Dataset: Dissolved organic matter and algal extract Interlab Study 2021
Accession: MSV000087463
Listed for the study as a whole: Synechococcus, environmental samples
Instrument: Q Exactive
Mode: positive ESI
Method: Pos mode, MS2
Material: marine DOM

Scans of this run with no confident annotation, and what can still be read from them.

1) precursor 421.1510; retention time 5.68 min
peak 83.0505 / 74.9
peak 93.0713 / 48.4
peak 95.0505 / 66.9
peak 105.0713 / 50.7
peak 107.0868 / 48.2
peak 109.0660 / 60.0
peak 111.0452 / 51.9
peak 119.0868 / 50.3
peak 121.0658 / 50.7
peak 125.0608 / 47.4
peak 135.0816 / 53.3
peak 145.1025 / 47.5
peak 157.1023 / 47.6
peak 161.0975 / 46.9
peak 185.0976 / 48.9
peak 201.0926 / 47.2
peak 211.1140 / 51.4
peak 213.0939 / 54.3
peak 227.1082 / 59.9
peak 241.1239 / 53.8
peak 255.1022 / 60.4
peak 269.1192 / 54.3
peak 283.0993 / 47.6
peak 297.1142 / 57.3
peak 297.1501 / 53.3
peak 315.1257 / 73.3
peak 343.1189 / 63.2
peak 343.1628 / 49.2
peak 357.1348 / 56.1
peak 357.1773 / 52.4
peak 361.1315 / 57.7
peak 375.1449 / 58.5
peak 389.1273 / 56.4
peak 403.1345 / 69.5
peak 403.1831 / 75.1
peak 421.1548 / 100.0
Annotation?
Likely formula C21H24O9 ([M+H]+, ion C21H25O9+).
Peak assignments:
  421.1548 C21H25O9+ precursor
  389.1273 C20H21O8+ (loss of CH4O)
  375.1449 C20H23O7+ (loss of CH2O2)
  361.1315 C19H21O7+ (loss of C2H4O2)
  357.1348 C20H21O6+ (loss of CH2O2 + H2O)
  343.1189 C19H19O6+ (loss of C2H6O3)
  315.1257 C18H19O5+
  297.1501 C19H21O3+
  297.1142 C18H17O4+
  283.0993 C17H15O4+
  269.1192 C17H17O3+
  241.1239 C16H17O2+
  227.1082 C15H15O2+
  213.0939 C14H13O2+
  211.1140 C15H15O+
  201.0926 C13H13O2+
  185.0976 C13H13O+
  161.0975 C11H13O+
  157.1023 C12H13+
  125.0608 C7H9O2+
  121.0658 C8H9O+
  119.0868 C9H11+
  111.0452 C6H7O2+
  109.0660 C7H9O+
  107.0868 C8H11+
  105.0713 C8H9+
  95.0505 C6H7O+
  93.0713 C7H9+
  83.0505 C5H7O+

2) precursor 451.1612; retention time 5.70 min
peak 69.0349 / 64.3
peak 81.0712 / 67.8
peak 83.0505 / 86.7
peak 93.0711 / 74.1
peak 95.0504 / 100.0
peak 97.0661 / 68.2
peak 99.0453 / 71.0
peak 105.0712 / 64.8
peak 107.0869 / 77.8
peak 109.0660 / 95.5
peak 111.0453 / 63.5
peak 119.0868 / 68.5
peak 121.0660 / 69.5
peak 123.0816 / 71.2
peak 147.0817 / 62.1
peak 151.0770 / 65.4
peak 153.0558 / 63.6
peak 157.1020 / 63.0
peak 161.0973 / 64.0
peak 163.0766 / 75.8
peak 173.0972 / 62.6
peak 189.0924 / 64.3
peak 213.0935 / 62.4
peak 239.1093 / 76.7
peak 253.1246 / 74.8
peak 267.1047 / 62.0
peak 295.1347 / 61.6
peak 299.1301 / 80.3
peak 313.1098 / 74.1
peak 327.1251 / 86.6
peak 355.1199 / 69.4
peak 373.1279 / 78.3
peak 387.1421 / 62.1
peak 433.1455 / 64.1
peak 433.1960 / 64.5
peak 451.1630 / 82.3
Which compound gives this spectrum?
Likely formula C22H26O10 ([M+H]+, ion C22H27O10+).
Peak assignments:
  451.1630 C22H27O10+ precursor
  355.1199 C20H19O6+ (loss of C2H8O4)
  327.1251 C19H19O5+
  313.1098 C18H17O5+
  299.1301 C18H19O4+
  295.1347 C19H19O3+
  267.1047 C17H15O3+
  253.1246 C17H17O2+
  239.1093 C16H15O2+
  213.0935 C14H13O2+
  189.0924 C12H13O2+
  173.0972 C12H13O+
  163.0766 C10H11O2+
  161.0973 C11H13O+
  157.1020 C12H13+
  153.0558 C8H9O3+
  151.0770 C9H11O2+
  147.0817 C10H11O+
  121.0660 C8H9O+
  119.0868 C9H11+
  111.0453 C6H7O2+
  109.0660 C7H9O+
  107.0869 C8H11+
  105.0712 C8H9+
  99.0453 C5H7O2+
  97.0661 C6H9O+
  95.0504 C6H7O+
  93.0711 C7H9+
  83.0505 C5H7O+
  81.0712 C6H9+
  69.0349 C4H5O+

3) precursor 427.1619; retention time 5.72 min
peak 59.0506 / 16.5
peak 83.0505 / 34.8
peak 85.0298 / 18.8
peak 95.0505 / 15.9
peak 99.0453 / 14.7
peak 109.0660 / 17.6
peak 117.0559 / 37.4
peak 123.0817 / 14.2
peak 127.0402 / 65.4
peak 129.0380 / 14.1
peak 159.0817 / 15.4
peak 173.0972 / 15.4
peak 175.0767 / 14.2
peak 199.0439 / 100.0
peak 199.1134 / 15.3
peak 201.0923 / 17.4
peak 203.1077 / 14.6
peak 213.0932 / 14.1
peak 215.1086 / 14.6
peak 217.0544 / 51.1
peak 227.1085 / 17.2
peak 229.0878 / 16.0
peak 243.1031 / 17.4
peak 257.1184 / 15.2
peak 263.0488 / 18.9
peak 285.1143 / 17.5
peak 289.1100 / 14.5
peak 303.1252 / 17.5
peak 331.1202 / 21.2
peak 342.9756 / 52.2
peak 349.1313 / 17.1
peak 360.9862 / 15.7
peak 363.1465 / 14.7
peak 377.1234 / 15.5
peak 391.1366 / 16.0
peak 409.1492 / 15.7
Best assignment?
Precursor loses CH2O2 + H2O to 363.1465. By mass alone: 127.0402 C6H7O3+, 117.0559 C5H9O3+, 109.0660 C7H9O+, 99.0453 C5H7O2+, 95.0505 C6H7O+, 85.0298 C4H5O2+, 83.0505 C5H7O+.

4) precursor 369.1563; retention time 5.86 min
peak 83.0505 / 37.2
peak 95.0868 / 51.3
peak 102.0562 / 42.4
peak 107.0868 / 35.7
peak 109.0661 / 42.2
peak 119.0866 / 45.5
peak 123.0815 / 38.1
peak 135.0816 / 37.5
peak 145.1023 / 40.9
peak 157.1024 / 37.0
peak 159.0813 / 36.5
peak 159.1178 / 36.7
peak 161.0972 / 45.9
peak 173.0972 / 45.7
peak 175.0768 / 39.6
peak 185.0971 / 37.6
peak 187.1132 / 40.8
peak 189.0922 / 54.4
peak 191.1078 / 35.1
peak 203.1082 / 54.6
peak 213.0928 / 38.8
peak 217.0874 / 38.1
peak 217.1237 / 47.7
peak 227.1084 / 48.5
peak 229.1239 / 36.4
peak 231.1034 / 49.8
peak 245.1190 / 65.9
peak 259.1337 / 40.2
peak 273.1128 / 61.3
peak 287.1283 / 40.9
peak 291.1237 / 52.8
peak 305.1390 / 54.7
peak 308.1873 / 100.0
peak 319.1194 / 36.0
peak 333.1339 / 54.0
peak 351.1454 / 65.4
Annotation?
Ion formula probably C18H25O8+. This ion alone may not settle the call.
Peak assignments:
  351.1454 C18H23O7+ (loss of H2O)
  319.1194 C17H19O6+ (loss of CH6O2)
  291.1237 C16H19O5+ (loss of C2H6O3)
  259.1337 C16H19O3+
  245.1190 C15H17O3+
  231.1034 C14H15O3+
  229.1239 C15H17O2+
  227.1084 C15H15O2+
  217.1237 C14H17O2+
  217.0874 C13H13O3+
  203.1082 C13H15O2+
  191.1078 C12H15O2+
  189.0922 C12H13O2+
  187.1132 C13H15O+
  185.0971 C13H13O+
  175.0768 C11H11O2+
  173.0972 C12H13O+
  161.0972 C11H13O+
  159.1178 C12H15+
  159.0813 C11H11O+
  157.1024 C12H13+
  119.0866 C9H11+
  109.0661 C7H9O+
  107.0868 C8H11+
  95.0868 C7H11+
  83.0505 C5H7O+

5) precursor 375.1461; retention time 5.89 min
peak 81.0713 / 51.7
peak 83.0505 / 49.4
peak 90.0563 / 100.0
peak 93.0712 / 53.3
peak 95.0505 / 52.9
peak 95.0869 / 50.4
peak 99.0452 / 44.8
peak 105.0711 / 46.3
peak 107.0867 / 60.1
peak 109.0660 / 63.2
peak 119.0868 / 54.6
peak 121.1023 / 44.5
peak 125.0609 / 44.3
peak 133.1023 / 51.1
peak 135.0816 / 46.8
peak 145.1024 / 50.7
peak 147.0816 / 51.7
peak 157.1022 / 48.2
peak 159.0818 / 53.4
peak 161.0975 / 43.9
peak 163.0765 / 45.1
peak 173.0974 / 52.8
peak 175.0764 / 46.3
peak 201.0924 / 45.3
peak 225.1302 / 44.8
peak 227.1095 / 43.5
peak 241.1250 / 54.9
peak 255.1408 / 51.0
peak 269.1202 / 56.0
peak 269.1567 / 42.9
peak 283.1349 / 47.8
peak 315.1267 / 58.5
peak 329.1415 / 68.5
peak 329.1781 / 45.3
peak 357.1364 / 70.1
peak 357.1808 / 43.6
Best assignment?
Likely formula C20H22O7 ([M+H]+, ion C20H23O7+).
Peak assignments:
  357.1364 C20H21O6+ (loss of H2O)
  329.1415 C19H21O5+ (loss of CH2O2)
  315.1267 C18H19O5+ (loss of C2H4O2)
  283.1349 C18H19O3+ (loss of C2H4O4)
  269.1567 C18H21O2+
  269.1202 C17H17O3+
  255.1408 C17H19O2+
  241.1250 C16H17O2+
  227.1095 C15H15O2+
  225.1302 C16H17O+
  201.0924 C13H13O2+
  175.0764 C11H11O2+
  173.0974 C12H13O+
  163.0765 C10H11O2+
  161.0975 C11H13O+
  159.0818 C11H11O+
  157.1022 C12H13+
  147.0816 C10H11O+
  125.0609 C7H9O2+
  119.0868 C9H11+
  109.0660 C7H9O+
  107.0867 C8H11+
  105.0711 C8H9+
  99.0452 C5H7O2+
  95.0869 C7H11+
  95.0505 C6H7O+
  93.0712 C7H9+
  83.0505 C5H7O+
  81.0713 C6H9+

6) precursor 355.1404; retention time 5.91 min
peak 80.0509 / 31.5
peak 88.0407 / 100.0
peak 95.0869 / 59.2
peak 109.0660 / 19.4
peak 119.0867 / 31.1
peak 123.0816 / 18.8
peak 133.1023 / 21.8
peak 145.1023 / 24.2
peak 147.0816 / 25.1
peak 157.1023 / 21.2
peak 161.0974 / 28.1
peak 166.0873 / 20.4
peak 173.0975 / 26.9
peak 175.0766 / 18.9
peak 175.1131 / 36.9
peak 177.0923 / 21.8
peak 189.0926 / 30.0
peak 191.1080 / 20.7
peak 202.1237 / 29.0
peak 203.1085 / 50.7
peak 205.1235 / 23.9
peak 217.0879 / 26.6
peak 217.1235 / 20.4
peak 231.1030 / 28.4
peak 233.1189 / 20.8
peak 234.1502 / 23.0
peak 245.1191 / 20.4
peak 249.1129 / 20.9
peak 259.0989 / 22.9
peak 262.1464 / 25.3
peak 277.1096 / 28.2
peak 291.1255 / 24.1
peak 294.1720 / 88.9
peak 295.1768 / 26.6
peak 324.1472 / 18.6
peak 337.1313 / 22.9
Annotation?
Likely formula C17H22O8 ([M+H]+, ion C17H23O8+).
Peak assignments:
  337.1313 C17H21O7+ (loss of H2O)
  291.1255 C16H19O5+ (loss of CH2O2 + H2O)
  277.1096 C15H17O5+ (loss of C2H6O3)
  259.0989 C15H15O4+ (loss of C2H8O4)
  249.1129 C14H17O4+
  245.1191 C15H17O3+
  233.1189 C14H17O3+
  231.1030 C14H15O3+
  217.1235 C14H17O2+
  217.0879 C13H13O3+
  205.1235 C13H17O2+
  203.1085 C13H15O2+
  191.1080 C12H15O2+
  189.0926 C12H13O2+
  177.0923 C11H13O2+
  175.1131 C12H15O+
  175.0766 C11H11O2+
  173.0975 C12H13O+
  161.0974 C11H13O+
  157.1023 C12H13+
  147.0816 C10H11O+
  119.0867 C9H11+
  109.0660 C7H9O+
  95.0869 C7H11+

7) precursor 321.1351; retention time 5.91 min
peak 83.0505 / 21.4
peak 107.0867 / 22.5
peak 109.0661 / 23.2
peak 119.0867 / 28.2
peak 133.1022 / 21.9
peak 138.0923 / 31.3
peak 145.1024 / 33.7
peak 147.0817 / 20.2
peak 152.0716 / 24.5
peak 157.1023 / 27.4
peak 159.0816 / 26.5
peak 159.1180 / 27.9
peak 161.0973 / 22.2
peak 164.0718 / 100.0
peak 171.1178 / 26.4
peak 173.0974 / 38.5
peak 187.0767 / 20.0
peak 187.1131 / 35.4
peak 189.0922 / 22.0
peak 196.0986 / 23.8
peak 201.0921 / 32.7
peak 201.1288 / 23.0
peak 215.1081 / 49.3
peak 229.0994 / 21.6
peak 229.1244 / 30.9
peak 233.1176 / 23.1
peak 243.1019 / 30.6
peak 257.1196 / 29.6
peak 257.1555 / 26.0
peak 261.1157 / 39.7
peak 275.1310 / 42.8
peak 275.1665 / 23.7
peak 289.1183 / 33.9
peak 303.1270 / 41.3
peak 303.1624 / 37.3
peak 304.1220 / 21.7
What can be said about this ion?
Tentative formulas, best first: C18H17N4O2+ 0.24. Precursor loses H2O to 303.1270, CH2O2 to 275.1310, C2H4O2 to 261.1157, CH2O2 + H2O to 257.1196. By mass alone: 171.1178 C13H15+, 159.1180 C12H15+, 157.1023 C12H13+, 119.0867 C9H11+, 109.0661 C7H9O+, 107.0867 C8H11+, 83.0505 C5H7O+.

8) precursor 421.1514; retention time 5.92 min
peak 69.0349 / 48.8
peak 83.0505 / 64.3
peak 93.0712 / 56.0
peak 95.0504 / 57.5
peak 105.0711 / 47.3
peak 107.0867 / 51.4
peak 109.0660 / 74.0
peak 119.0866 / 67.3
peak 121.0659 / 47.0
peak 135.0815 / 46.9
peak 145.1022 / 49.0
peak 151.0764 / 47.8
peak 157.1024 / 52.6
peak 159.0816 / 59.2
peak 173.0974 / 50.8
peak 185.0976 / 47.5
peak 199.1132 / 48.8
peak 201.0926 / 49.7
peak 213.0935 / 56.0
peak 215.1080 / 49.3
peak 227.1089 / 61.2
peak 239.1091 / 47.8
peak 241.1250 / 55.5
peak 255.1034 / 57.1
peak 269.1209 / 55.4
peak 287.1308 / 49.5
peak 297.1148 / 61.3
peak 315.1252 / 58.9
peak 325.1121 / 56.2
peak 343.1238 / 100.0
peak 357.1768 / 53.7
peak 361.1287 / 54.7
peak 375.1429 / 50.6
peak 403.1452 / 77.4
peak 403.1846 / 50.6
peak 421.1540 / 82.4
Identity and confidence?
Ion formula probably C21H25O9+.
Peak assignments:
  421.1540 C21H25O9+ precursor
  315.1252 C18H19O5+
  297.1148 C18H17O4+
  287.1308 C17H19O4+
  255.1034 C16H15O3+
  241.1250 C16H17O2+
  239.1091 C16H15O2+
  227.1089 C15H15O2+
  215.1080 C14H15O2+
  213.0935 C14H13O2+
  201.0926 C13H13O2+
  199.1132 C14H15O+
  185.0976 C13H13O+
  173.0974 C12H13O+
  159.0816 C11H11O+
  157.1024 C12H13+
  151.0764 C9H11O2+
  121.0659 C8H9O+
  119.0866 C9H11+
  109.0660 C7H9O+
  107.0867 C8H11+
  105.0711 C8H9+
  95.0504 C6H7O+
  93.0712 C7H9+
  83.0505 C5H7O+
  69.0349 C4H5O+

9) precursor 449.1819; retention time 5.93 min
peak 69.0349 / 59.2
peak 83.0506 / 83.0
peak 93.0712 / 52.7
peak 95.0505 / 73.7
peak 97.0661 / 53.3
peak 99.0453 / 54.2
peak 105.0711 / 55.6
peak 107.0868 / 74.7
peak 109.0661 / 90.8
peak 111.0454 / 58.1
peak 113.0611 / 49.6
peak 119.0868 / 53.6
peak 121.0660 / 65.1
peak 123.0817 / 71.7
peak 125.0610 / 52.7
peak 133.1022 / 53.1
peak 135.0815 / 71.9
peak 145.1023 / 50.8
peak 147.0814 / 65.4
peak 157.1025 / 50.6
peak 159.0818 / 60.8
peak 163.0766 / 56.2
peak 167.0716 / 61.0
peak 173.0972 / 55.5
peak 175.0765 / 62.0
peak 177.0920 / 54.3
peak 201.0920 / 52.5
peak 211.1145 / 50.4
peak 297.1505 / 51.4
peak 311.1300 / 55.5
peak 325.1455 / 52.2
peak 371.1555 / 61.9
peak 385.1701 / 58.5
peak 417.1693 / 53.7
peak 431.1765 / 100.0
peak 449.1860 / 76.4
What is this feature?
Likely formula C23H28O9 ([M+H]+, ion C23H29O9+).
Peak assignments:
  449.1860 C23H29O9+ precursor
  325.1455 C20H21O4+
  311.1300 C19H19O4+
  297.1505 C19H21O3+
  211.1145 C15H15O+
  201.0920 C13H13O2+
  177.0920 C11H13O2+
  175.0765 C11H11O2+
  173.0972 C12H13O+
  167.0716 C9H11O3+
  163.0766 C10H11O2+
  159.0818 C11H11O+
  157.1025 C12H13+
  147.0814 C10H11O+
  125.0610 C7H9O2+
  121.0660 C8H9O+
  119.0868 C9H11+
  113.0611 C6H9O2+
  111.0454 C6H7O2+
  109.0661 C7H9O+
  107.0868 C8H11+
  105.0711 C8H9+
  99.0453 C5H7O2+
  97.0661 C6H9O+
  95.0505 C6H7O+
  93.0712 C7H9+
  83.0506 C5H7O+
  69.0349 C4H5O+

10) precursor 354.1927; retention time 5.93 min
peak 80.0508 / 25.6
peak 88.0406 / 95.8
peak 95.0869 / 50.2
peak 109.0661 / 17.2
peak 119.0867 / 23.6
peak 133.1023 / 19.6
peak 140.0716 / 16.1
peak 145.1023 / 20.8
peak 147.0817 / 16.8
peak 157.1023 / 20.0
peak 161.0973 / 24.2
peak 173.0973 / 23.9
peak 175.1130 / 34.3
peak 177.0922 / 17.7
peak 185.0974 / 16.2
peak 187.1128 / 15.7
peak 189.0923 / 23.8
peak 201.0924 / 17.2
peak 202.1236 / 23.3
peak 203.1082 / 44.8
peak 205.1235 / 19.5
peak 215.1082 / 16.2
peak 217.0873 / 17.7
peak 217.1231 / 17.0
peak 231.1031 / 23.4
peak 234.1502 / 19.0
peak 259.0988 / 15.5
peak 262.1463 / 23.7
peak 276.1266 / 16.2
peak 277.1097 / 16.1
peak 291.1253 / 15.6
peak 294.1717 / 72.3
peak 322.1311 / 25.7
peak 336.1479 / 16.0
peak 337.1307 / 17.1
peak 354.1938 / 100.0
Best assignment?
Likely formula C18H27NO6 ([M+H]+, ion C18H28NO6+).
Peak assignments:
  354.1938 C18H28NO6+ precursor
  294.1717 C16H24NO4+ (loss of C2H4O2)
  291.1253 C16H19O5+ (loss of C2H9NO)
  277.1097 C15H17O5+ (loss of C3H11NO)
  276.1266 C15H18NO4+ (loss of C3H10O2)
  262.1463 C15H20NO3+ (loss of C3H8O3)
  259.0988 C15H15O4+ (loss of C3H13NO2)
  234.1502 C14H20NO2+
  217.1231 C14H17O2+
  205.1235 C13H17O2+
  203.1082 C13H15O2+
  202.1236 C13H16NO+
  189.0923 C12H13O2+
  187.1128 C13H15O+
  185.0974 C13H13O+
  177.0922 C11H13O2+
  175.1130 C12H15O+
  173.0973 C12H13O+
  161.0973 C11H13O+
  157.1023 C12H13+
  147.0817 C10H11O+
  140.0716 C7H10NO2+
  119.0867 C9H11+
  109.0661 C7H9O+
  95.0869 C7H11+
  88.0406 C3H6NO2+
  80.0508 C5H6N+

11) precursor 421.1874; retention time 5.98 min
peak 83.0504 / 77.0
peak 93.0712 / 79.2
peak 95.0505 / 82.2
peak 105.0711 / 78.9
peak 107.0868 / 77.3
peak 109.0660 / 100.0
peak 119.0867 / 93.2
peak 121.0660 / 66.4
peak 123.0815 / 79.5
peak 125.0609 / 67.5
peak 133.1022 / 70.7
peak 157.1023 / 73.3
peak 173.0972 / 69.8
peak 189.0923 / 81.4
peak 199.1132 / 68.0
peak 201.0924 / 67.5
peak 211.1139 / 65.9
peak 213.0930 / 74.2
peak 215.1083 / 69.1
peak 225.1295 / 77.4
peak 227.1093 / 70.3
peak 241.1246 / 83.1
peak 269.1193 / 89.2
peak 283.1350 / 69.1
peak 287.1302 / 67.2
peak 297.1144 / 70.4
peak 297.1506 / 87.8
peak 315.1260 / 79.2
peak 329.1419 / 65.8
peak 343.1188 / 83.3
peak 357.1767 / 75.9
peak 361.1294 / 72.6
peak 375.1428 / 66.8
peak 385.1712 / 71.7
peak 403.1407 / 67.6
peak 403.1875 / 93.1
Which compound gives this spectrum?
Ion formula probably C22H29O8+.
Peak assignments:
  361.1294 C19H21O7+ (loss of C3H8O)
  343.1188 C19H19O6+ (loss of C3H10O2)
  329.1419 C19H21O5+ (loss of C3H8O3)
  315.1260 C18H19O5+
  297.1506 C19H21O3+
  287.1302 C17H19O4+
  283.1350 C18H19O3+
  269.1193 C17H17O3+
  241.1246 C16H17O2+
  227.1093 C15H15O2+
  225.1295 C16H17O+
  215.1083 C14H15O2+
  213.0930 C14H13O2+
  211.1139 C15H15O+
  201.0924 C13H13O2+
  199.1132 C14H15O+
  189.0923 C12H13O2+
  173.0972 C12H13O+
  157.1023 C12H13+
  125.0609 C7H9O2+
  121.0660 C8H9O+
  119.0867 C9H11+
  109.0660 C7H9O+
  107.0868 C8H11+
  105.0711 C8H9+
  95.0505 C6H7O+
  93.0712 C7H9+
  83.0504 C5H7O+

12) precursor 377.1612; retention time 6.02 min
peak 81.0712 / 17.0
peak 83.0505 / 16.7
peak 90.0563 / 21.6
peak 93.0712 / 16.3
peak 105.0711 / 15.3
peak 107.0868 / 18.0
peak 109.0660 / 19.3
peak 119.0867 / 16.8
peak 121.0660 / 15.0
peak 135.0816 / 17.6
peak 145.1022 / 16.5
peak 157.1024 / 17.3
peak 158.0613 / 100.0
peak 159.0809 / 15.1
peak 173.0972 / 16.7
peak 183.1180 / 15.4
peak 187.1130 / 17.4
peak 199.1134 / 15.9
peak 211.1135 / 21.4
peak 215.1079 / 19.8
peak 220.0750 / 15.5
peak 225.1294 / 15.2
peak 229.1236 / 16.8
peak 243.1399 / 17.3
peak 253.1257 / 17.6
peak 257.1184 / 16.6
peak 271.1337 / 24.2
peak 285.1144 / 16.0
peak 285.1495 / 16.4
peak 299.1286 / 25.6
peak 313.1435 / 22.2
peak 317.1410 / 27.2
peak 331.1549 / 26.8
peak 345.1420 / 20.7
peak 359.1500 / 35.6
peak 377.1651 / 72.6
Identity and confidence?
Precursor loses C2H4O2 to 317.1410, C6H10O5 to 215.1079. By mass alone: 157.1024 C12H13+, 121.0660 C8H9O+, 119.0867 C9H11+, 109.0660 C7H9O+, 107.0868 C8H11+, 105.0711 C8H9+, 93.0712 C7H9+, 90.0563 C3H8NO2+, 83.0505 C5H7O+, 81.0712 C6H9+.

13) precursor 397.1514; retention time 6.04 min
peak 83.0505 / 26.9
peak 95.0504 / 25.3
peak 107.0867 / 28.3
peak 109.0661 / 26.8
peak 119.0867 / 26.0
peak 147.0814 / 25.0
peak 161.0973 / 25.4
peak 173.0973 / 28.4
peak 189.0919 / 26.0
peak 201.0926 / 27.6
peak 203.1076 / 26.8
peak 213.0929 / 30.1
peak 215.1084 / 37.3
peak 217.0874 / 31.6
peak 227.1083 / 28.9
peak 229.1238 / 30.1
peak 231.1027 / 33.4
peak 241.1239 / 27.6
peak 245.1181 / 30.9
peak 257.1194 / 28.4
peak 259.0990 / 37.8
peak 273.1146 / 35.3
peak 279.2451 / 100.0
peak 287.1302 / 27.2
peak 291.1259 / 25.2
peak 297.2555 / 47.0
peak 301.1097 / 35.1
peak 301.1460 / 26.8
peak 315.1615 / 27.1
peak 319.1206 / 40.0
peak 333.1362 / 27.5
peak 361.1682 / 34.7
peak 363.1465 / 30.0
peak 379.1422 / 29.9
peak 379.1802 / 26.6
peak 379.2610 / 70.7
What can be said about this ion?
Likely formula C19H24O9 ([M+H]+, ion C19H25O9+).
Peak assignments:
  379.1422 C19H23O8+ (loss of H2O)
  333.1362 C18H21O6+ (loss of CH2O2 + H2O)
  319.1206 C17H19O6+ (loss of C2H6O3)
  301.1460 C18H21O4+ (loss of CH4O5)
  301.1097 C17H17O5+ (loss of C2H8O4)
  291.1259 C16H19O5+
  287.1302 C17H19O4+
  273.1146 C16H17O4+
  259.0990 C15H15O4+
  257.1194 C16H17O3+
  245.1181 C15H17O3+
  241.1239 C16H17O2+
  231.1027 C14H15O3+
  229.1238 C15H17O2+
  227.1083 C15H15O2+
  217.0874 C13H13O3+
  215.1084 C14H15O2+
  213.0929 C14H13O2+
  203.1076 C13H15O2+
  201.0926 C13H13O2+
  189.0919 C12H13O2+
  173.0973 C12H13O+
  161.0973 C11H13O+
  147.0814 C10H11O+
  119.0867 C9H11+
  109.0661 C7H9O+
  107.0867 C8H11+
  95.0504 C6H7O+
  83.0505 C5H7O+

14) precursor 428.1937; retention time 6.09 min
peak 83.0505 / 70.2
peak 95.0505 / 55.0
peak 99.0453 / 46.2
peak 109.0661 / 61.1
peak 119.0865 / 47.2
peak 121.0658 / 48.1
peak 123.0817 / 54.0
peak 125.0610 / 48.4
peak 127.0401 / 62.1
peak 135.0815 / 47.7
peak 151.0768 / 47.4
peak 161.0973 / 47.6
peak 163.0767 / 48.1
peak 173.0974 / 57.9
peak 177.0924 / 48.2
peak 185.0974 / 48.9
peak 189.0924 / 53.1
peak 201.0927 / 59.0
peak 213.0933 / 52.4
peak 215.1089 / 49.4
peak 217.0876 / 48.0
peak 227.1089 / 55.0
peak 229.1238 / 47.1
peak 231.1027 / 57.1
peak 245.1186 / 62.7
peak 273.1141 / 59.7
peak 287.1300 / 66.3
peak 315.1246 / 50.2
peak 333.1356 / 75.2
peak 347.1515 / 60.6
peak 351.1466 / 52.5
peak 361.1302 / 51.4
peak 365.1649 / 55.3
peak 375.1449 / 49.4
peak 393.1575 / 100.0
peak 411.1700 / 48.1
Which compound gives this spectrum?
Ion formula probably C20H30NO9+.
Peak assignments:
  411.1700 C20H27O9+ (loss of NH3)
  393.1575 C20H25O8+ (loss of H2O + NH3)
  375.1449 C20H23O7+ (loss of 2 H2O + NH3)
  361.1302 C19H21O7+ (loss of CH9NO2)
  351.1466 C18H23O7+ (loss of C2H7NO2)
  347.1515 C19H23O6+ (loss of CH7NO3)
  333.1356 C18H21O6+ (loss of C2H9NO3)
  315.1246 C18H19O5+
  287.1300 C17H19O4+
  245.1186 C15H17O3+
  231.1027 C14H15O3+
  229.1238 C15H17O2+
  227.1089 C15H15O2+
  217.0876 C13H13O3+
  215.1089 C14H15O2+
  213.0933 C14H13O2+
  201.0927 C13H13O2+
  189.0924 C12H13O2+
  185.0974 C13H13O+
  177.0924 C11H13O2+
  173.0974 C12H13O+
  163.0767 C10H11O2+
  161.0973 C11H13O+
  151.0768 C9H11O2+
  127.0401 C6H7O3+
  125.0610 C7H9O2+
  121.0658 C8H9O+
  119.0865 C9H11+
  109.0661 C7H9O+
  99.0453 C5H7O2+
  95.0505 C6H7O+
  83.0505 C5H7O+

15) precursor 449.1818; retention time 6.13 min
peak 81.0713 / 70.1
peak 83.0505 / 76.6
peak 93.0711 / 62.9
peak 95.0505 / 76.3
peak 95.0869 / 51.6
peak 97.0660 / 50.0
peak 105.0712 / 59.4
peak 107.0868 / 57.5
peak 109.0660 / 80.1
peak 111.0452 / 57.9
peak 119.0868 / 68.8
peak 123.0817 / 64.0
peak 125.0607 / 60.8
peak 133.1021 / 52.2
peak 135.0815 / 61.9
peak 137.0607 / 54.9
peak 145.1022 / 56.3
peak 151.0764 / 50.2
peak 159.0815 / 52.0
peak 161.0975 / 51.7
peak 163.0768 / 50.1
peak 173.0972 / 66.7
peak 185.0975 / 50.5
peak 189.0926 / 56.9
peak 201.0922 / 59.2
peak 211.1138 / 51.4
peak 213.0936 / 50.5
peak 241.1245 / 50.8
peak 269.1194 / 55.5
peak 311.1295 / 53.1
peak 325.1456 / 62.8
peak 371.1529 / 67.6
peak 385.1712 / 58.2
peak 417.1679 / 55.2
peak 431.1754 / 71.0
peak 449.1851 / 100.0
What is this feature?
Likely formula C23H28O9 ([M+H]+, ion C23H29O9+).
Peak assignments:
  449.1851 C23H29O9+ precursor
  431.1754 C23H27O8+ (loss of H2O)
  371.1529 C21H23O6+ (loss of C2H6O3)
  325.1456 C20H21O4+
  311.1295 C19H19O4+
  269.1194 C17H17O3+
  241.1245 C16H17O2+
  213.0936 C14H13O2+
  211.1138 C15H15O+
  201.0922 C13H13O2+
  189.0926 C12H13O2+
  185.0975 C13H13O+
  173.0972 C12H13O+
  163.0768 C10H11O2+
  161.0975 C11H13O+
  159.0815 C11H11O+
  151.0764 C9H11O2+
  137.0607 C8H9O2+
  125.0607 C7H9O2+
  119.0868 C9H11+
  111.0452 C6H7O2+
  109.0660 C7H9O+
  107.0868 C8H11+
  105.0712 C8H9+
  97.0660 C6H9O+
  95.0869 C7H11+
  95.0505 C6H7O+
  93.0711 C7H9+
  83.0505 C5H7O+
  81.0713 C6H9+
